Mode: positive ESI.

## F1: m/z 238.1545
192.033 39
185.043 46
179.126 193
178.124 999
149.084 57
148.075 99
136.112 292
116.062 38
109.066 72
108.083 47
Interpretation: Formula candidates: C12H20N3O2+ (57% of fragment height). RT 626 s.

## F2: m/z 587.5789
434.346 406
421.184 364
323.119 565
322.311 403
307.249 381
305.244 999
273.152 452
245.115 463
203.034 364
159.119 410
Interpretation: Ion formula probably C37H76N2NaO+. Another ion of the same compound would help confirm this. RT 710 s.

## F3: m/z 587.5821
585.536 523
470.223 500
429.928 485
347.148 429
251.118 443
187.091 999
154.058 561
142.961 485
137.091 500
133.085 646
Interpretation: Ion formula probably C37H76N2NaO+. Another ion of the same compound would help confirm this. RT 743 s.

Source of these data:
Study organism: Colostethus panamansis
Acquired on: maXis
Extract: ethyl acetate
Medium: R2A broth
Setting: ventral skin
Project: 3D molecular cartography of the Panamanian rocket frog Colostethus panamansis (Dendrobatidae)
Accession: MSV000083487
